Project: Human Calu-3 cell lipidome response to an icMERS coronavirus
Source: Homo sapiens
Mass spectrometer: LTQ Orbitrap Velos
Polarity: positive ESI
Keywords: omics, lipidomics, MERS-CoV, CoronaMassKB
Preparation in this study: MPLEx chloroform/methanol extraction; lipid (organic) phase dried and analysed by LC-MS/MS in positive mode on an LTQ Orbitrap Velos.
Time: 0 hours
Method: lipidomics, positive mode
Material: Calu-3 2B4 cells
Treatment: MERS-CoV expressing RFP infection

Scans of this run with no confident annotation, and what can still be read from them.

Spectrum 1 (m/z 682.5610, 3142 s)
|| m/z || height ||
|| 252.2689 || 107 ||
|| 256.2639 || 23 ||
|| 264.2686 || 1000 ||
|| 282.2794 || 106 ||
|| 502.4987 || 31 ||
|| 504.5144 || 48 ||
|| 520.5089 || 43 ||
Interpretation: Probably HexCer 34:1;O2, C40H77NO8, as [M+H-H2O]+.
Fragment ions: 520.5089 = C34H66NO2+ (C6H10O5 lost); 504.5144 = C34H66NO+ (C6H10O6 lost); 282.2794 = C18H36NO+; 264.2686 = C18H34N+; 252.2689 = C17H34N+

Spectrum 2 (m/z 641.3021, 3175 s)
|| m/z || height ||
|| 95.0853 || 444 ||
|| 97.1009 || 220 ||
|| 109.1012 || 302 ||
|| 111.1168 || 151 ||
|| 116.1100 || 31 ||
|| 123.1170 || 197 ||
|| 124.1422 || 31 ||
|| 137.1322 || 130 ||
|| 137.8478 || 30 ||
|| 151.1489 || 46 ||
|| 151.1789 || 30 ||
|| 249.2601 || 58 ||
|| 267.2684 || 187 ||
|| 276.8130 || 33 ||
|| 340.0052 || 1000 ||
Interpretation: Low-mass fragments fit 137.1322 C10H17+, 123.1170 C9H15+, 111.1168 C8H15+, 109.1012 C8H13+, 97.1009 C7H13+, 95.0853 C7H11+.

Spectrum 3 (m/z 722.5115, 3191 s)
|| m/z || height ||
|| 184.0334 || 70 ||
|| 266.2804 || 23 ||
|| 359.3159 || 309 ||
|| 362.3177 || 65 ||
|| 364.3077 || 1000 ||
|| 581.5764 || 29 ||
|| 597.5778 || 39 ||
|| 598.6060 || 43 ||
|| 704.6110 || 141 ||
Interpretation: Composition C41H73NO7P+; not identified further. This scan alone may not settle the call.

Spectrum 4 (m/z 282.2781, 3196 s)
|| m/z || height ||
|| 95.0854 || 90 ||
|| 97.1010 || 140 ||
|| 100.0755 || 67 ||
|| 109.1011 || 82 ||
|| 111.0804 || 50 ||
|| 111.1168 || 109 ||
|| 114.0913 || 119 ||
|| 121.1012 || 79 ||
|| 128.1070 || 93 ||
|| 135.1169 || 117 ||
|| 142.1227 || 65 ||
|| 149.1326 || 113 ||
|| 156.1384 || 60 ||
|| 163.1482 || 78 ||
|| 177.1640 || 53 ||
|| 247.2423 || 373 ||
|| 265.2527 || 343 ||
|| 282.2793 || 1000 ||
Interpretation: Tentatively the lipid FA 18:1 amide (C18H35NO, [M+H]+).
Fragment ions: 282.2793 = C18H36NO+ (precursor); 265.2527 = C18H33O+ (NH3 lost); 247.2423 = C18H31+ (H2O + NH3 lost); 156.1384 = C9H18NO+ (C9H18 lost); 149.1326 = C11H17+ (C7H19NO lost); 142.1227 = C8H16NO+ (C10H20 lost); 135.1169 = C10H15+ (C8H21NO lost); 128.1070 = C7H14NO+ (C11H22 lost); 121.1012 = C9H13+ (C9H23NO lost); 114.0913 = C6H12NO+ (C12H24 lost); 111.1168 = C8H15+ (C10H21NO lost); 111.0804 = C7H11O+ (C11H25N lost); 109.1011 = C8H13+ (C10H23NO lost); 100.0755 = C5H10NO+ (C13H26 lost); 97.1010 = C7H13+ (C11H23NO lost); 95.0854 = C7H11+ (C11H25NO lost)

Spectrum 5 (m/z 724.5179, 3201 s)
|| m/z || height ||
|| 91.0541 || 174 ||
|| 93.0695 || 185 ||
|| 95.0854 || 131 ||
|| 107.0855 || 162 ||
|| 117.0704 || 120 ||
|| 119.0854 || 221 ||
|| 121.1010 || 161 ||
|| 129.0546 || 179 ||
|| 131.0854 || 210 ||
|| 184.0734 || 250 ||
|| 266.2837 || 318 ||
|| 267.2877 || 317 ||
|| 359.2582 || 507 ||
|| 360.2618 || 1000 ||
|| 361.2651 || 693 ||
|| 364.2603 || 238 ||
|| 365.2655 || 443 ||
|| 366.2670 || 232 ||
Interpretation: Composition C41H73NO7P+; not identified further. The selected precursor is its M+2 isotope peak.

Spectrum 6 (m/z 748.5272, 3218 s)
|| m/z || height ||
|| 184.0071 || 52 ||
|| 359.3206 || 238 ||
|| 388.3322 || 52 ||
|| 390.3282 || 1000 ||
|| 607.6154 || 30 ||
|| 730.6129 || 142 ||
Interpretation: Tentatively the lipid PE 38:5 (C43H76NO8P, [M+H-H2O]+).

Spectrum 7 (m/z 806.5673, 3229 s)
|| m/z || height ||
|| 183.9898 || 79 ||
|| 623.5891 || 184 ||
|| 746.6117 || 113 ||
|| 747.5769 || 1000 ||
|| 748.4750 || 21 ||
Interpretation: Best ion formula, uncertain: C46H81NO8P+.

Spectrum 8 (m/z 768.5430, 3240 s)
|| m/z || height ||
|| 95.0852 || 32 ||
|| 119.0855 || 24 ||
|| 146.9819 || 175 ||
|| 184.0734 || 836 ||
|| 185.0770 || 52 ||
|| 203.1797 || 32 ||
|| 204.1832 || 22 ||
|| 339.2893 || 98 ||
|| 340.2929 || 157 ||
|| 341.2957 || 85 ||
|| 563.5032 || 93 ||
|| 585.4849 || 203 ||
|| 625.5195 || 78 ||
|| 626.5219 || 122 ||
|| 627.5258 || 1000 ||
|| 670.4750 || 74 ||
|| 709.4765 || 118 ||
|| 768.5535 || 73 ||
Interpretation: Best ion formula, uncertain: C43H77NO8P+. The selected precursor is its M+2 isotope peak.

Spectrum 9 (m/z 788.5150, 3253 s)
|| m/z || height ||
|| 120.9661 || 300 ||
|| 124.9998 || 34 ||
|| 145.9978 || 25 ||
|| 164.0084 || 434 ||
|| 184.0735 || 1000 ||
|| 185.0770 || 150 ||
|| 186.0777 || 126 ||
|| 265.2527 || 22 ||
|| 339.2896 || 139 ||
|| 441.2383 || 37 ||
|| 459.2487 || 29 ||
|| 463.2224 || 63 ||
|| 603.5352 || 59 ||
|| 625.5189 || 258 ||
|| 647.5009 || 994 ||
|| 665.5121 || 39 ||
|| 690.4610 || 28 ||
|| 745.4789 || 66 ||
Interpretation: Best ion formula, uncertain: C43H76NNaO8P+. Likely class: Glycerophospholipids.
Fragment ions: 745.4789 = C41H71NaO8P+ (C2H5N lost); 603.5352 = C39H71O4+ (C4H5NNaO4P lost); 339.2896 = C21H39O3+; 164.0084 = C2H8NNaO4P+

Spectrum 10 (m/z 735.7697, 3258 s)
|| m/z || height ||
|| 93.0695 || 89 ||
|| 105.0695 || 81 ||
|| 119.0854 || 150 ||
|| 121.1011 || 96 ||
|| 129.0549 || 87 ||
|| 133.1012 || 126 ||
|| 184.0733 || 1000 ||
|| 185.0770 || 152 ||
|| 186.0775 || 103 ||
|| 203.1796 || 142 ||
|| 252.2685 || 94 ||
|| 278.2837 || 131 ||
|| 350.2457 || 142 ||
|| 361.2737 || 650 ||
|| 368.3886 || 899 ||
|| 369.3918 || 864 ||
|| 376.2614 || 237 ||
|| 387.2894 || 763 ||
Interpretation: The ion at 368.3886 would be the monomer if this is a proton-bound dimer. Low-mass fragments fit 133.1012 C10H13+, 129.0549 C6H9O3+, 121.1011 C9H13+, 119.0854 C9H11+, 105.0695 C8H9+, 93.0695 C7H9+.

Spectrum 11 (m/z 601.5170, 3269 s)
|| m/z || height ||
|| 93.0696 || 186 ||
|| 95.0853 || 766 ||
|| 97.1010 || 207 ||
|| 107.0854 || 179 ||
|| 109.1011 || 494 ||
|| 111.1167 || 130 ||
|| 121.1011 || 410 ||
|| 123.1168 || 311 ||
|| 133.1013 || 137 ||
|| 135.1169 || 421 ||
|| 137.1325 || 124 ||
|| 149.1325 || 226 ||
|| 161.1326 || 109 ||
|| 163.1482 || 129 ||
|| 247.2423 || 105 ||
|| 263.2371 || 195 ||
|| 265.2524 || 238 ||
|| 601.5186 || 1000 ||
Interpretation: Ion C39H69O4+, likely [M+H-H2O]+ of C39H70O5; structure open.
Fragment ions: 601.5186 = C39H69O4+ (precursor); 265.2524 = C18H33O+; 263.2371 = C18H31O+; 247.2423 = C18H31+; 163.1482 = C12H19+; 161.1326 = C12H17+; 149.1325 = C11H17+; 137.1325 = C10H17+; 135.1169 = C10H15+; 133.1013 = C10H13+; 123.1168 = C9H15+; 121.1011 = C9H13+; 111.1167 = C8H15+; 109.1011 = C8H13+; 107.0854 = C8H11+; 97.1010 = C7H13+; 95.0853 = C7H11+; 93.0696 = C7H9+

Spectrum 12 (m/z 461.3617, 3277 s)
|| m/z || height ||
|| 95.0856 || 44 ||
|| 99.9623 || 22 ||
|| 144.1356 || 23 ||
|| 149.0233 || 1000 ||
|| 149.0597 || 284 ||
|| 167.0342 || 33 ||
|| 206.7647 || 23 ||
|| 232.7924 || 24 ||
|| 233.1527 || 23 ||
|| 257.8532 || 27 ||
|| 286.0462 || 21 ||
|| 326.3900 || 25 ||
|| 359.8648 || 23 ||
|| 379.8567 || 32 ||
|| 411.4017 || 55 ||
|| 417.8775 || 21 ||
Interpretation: Best ion formula, uncertain: C29H49O4+.
Structure candidates for C29H48O4 [M+H]+, most likely first: 1-O-decyl 2-O-undecyl benzene-1,2-dicarboxylate, CCCCCCCCCCCOC(=O)c1ccccc1C(=O)OCCCCCCCCCC (0.13); 1-O-decyl 2-O-(9-methyldecyl) benzene-1,2-dicarboxylate, CCCCCCCCCCOC(=O)c1ccccc1C(=O)OCCCCCCCCC(C)C (0.06); 2-O-heptan-2-yl 1-O-tetradecyl benzene-1,2-dicarboxylate, CCCCCCCCCCCCCCOC(=O)c1ccccc1C(=O)OC(C)CCCCC (0.05); 1-O-hexadecyl 2-O-(3-methylbutyl) benzene-1,2-dicarboxylate, CCCCCCCCCCCCCCCCOC(=O)c1ccccc1C(=O)OCCC(C)C (0.03); none of these (0.73)
Fragment ions: 149.0597 = C9H9O2+; 149.0233 = C8H5O3+; 95.0856 = C7H11+

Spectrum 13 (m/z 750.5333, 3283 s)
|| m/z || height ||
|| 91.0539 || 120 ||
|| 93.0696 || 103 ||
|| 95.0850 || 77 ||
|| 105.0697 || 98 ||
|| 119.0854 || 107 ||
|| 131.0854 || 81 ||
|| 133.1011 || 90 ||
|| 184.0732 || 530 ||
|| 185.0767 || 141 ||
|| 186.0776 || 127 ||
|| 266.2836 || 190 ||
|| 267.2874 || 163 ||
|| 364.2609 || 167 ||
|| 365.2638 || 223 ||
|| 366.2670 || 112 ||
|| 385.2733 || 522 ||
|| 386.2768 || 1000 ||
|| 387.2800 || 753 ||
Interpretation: Low-mass fragments fit 133.1011 C10H13+, 131.0854 C10H11+, 119.0854 C9H11+, 105.0697 C8H9+, 95.0850 C7H11+, 93.0696 C7H9+, 91.0539 C7H7+.

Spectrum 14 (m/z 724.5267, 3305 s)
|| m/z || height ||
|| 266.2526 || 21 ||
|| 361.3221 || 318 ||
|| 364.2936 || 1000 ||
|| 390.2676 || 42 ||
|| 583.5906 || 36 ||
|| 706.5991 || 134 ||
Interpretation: Best ion formula, uncertain: C41H75NO7P+. This scan alone may not settle the call.

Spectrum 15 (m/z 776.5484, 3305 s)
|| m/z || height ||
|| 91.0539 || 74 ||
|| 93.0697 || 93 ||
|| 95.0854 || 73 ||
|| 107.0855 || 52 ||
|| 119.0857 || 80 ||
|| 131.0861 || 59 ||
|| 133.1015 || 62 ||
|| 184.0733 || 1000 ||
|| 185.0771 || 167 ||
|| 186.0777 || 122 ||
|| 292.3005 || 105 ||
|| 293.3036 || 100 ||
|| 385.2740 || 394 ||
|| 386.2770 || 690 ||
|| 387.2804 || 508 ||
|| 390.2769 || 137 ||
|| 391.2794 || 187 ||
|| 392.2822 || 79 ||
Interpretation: Low-mass fragments fit 133.1015 C10H13+, 131.0861 C10H11+, 119.0857 C9H11+, 107.0855 C8H11+, 95.0854 C7H11+, 93.0697 C7H9+, 91.0539 C7H7+.
